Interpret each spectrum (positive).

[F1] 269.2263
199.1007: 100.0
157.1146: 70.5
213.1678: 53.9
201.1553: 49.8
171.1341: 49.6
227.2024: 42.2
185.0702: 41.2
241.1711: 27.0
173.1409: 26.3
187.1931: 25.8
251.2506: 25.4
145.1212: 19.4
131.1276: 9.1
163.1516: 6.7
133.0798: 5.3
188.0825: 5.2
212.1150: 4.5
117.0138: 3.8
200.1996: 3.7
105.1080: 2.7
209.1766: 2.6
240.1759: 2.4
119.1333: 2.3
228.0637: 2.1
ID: Tentative composition C20H29+. This ion alone may not settle the call. Much of the strong signal is not assigned to this ion. Elutes at 29.7 min.

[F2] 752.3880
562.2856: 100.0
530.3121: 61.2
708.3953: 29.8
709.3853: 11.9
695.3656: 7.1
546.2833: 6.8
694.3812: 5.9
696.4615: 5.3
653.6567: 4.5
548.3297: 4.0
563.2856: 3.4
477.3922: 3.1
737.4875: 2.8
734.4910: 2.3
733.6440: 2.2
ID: Candidate ion formulas, none certain: C42H55N3NaO8+ (score 0.12, explains 83%). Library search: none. Elutes at 27.9 min.

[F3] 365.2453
365.2456: 100.0 <precursor>
157.1012: 11.1 <C12H13+>
253.1929: 3.7
203.0531: 3.5
109.1017: 2.6 <C8H13+>
268.9665: 2.5
185.0425: 2.2
297.2806: 2.1
337.2212: 2.0
158.8616: 1.9
ID: Tentative composition C23H34NaO2+. This ion alone may not settle the call. Estimated probability 0.70. Elutes at 28.3 min.

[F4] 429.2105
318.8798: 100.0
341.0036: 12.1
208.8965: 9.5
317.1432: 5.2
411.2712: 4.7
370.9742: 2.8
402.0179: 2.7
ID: Tentative composition C20H38NaO4S2+. This ion alone may not settle the call. Much of the strong signal is not assigned to this ion. Elutes at 27.9 min.

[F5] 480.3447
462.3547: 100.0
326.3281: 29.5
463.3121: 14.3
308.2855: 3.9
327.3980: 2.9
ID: Ion formula C24H51NO6P+; adduct and structure open. A better scan would help confirm this. Much of the strong signal is not assigned to this ion. Elutes at 27.8 min.

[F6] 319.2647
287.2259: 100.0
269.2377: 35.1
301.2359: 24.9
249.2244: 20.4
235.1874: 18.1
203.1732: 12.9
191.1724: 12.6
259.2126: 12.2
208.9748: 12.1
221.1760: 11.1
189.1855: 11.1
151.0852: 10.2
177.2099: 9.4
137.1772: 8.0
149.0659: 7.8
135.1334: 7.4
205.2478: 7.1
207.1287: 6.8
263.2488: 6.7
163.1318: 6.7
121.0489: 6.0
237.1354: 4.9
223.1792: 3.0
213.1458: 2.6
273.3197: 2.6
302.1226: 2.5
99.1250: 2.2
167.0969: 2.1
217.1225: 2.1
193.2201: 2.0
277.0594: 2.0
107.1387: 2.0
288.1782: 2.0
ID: Ion formula C21H35O2+; adduct and structure open. A better scan would help confirm this. Much of the strong signal is not assigned to this ion. Elutes at 30.7 min.

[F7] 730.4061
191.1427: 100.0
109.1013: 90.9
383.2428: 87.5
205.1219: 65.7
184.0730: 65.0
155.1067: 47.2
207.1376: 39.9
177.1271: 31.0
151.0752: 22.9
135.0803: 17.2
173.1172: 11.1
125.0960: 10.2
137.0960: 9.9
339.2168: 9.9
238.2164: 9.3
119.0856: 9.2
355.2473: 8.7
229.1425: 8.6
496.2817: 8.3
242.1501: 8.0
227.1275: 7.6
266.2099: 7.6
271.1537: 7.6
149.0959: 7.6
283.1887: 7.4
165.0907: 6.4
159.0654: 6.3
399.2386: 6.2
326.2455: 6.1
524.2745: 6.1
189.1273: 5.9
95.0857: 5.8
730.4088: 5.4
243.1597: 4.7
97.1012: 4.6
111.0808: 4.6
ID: Low-mass fragments fit 173.1172 C9H17O3+, 159.0654 C7H11O4+, 155.1067 C9H15O2+, 149.0959 C10H13O+, 137.0960 C9H13O+, 135.0803 C9H11O+, 125.0960 C8H13O+, 119.0856 C9H11+, 109.1013 C8H13+, 95.0857 C7H11+. Formula: undetermined. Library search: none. Elutes at 28.0 min.

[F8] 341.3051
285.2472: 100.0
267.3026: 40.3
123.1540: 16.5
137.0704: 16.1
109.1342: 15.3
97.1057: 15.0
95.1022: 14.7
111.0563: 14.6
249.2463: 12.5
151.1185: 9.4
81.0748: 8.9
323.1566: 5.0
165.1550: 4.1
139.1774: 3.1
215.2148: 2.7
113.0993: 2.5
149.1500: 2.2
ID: Tentative composition C21H41O3+. A better scan would help confirm this. Elutes at 27.6 min.

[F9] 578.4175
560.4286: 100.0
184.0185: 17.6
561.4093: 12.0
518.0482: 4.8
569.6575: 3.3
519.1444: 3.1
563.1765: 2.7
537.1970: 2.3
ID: Ion formula C30H61NO7P+; adduct and structure open. A better scan would help confirm this. Much of the strong signal is not assigned to this ion. Elutes at 28.9 min.

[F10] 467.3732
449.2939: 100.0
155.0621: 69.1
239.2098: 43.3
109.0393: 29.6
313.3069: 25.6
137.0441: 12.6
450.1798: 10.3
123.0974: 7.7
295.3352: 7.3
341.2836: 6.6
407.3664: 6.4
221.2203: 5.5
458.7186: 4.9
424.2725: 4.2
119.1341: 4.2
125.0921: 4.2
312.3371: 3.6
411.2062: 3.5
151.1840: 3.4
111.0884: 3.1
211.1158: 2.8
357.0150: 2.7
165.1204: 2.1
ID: Tentative composition C28H51O5+. A better scan would help confirm this. Much of the strong signal is not assigned to this ion. Elutes at 28.1 min.

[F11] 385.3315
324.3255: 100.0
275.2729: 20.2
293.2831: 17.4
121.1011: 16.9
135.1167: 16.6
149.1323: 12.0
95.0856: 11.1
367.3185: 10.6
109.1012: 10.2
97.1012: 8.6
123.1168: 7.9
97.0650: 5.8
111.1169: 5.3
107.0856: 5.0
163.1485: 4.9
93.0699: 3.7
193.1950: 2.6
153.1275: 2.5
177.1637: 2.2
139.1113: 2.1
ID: Ion formula C23H45O4+; adduct and structure open. Elutes at 29.2 min.

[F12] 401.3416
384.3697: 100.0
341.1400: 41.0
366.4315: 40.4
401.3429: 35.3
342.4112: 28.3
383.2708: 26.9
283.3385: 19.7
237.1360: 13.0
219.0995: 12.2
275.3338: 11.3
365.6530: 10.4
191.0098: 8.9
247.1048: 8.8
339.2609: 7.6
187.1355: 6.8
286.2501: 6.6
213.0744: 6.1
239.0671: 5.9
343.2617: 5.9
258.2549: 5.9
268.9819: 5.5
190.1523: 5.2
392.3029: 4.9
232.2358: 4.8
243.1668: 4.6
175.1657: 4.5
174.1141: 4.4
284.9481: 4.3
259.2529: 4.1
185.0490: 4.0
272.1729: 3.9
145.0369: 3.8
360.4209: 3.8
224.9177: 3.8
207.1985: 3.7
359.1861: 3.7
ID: Ion formula C27H45O2+; adduct and structure open. A better scan would help confirm this. Much of the strong signal is not assigned to this ion. Elutes at 30.0 min.

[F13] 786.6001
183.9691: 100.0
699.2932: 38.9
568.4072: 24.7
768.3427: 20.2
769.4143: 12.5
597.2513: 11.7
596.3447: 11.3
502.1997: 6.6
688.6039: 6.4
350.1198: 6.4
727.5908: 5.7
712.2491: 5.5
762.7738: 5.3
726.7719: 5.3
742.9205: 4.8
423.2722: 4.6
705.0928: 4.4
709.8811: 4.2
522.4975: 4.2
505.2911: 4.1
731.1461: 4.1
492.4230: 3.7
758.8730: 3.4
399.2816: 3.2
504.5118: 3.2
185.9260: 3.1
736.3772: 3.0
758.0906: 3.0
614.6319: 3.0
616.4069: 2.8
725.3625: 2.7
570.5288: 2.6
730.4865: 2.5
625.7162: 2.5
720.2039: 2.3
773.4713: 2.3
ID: Tentative composition C44H85NO8P+. Elutes at 27.6 min.

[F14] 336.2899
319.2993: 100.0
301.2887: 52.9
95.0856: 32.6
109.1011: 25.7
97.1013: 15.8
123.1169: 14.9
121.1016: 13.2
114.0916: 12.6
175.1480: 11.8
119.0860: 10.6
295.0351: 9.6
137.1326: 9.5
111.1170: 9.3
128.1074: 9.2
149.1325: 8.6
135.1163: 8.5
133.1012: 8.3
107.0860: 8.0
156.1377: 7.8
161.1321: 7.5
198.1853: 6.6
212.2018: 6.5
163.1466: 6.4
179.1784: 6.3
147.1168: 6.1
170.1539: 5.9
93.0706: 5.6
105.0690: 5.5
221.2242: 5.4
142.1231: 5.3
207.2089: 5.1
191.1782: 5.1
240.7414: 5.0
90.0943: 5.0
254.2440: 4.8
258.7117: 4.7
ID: Ion formula C21H38NO2+; adduct and structure open. Elutes at 30.5 min.

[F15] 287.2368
287.2370: 100.0 <precursor>
177.0675: 21.0
269.2264: 15.8 <C20H29+ (H2O lost)>
243.2107: 6.5 <C18H27+ (C2H4O lost)>
131.0857: 4.9 <C10H11+>
105.0700: 4.9 <C8H9+>
171.1168: 4.8 <C13H15+>
161.0962: 4.6 <C11H13O+>
175.1118: 3.7 <C12H15O+>
117.0700: 3.4 <C9H9+>
157.1011: 3.4 <C12H13+>
185.1324: 2.9 <C14H17+>
203.1794: 2.8 <C15H23+ (C5H8O lost)>
145.1013: 2.5 <C11H13+>
133.1012: 2.2 <C10H13+>
199.1481: 1.8 <C15H19+ (C5H12O lost)>
213.1636: 1.8 <C16H21+ (C4H10O lost)>
147.1169: 1.6 <C11H15+>
259.2423: 1.5 <C19H31+ (CO lost)>
189.1270: 1.5 <C13H17O+ (C7H14 lost)>
215.1793: 1.3 <C16H23+ (C4H8O lost)>
159.1169: 1.2 <C12H15+>
175.1480: 1.2 <C13H19+>
129.0699: 1.1 <C10H9+>
173.1326: 1.0 <C13H17+>
143.0856: 1.0 <C11H11+>
189.1636: 0.9 <C14H21+ (C6H10O lost)>
201.1635: 0.9 <C15H21+ (C5H10O lost)>
119.0858: 0.9 <C9H11+>
187.1480: 0.9 <C14H19+>
161.1328: 0.9 <C12H17+>
147.0806: 0.8 <C10H11O+>
227.1790: 0.8
203.1430: 0.8
97.0051: 0.8
241.1948: 0.7
ID: Ion formula C20H31O+; adduct and structure open. Estimated probability 1.00. Elutes at 29.7 min.

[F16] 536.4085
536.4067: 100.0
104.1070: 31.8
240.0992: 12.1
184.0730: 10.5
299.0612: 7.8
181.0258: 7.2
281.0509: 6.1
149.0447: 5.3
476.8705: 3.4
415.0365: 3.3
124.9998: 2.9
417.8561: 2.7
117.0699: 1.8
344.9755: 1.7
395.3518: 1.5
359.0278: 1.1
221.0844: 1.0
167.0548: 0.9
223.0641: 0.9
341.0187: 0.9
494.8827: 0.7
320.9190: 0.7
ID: Low-mass fragments fit 117.0699 C9H9+, 104.1070 C5H14NO+. Formula: undetermined. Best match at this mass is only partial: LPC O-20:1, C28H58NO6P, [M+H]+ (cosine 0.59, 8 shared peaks). Elutes at 30.1 min.

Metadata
Species: Homo sapiens
Mass spectrometer: LTQ Orbitrap Velos
Study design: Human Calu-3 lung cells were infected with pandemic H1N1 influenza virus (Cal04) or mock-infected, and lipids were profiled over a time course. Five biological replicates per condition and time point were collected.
Material: cultured lung cells, lipid extract
Strain: Calu-3
Method: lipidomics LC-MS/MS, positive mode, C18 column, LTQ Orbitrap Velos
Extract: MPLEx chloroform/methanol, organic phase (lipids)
Time: 36 h
Treatment: mock infection
Dataset: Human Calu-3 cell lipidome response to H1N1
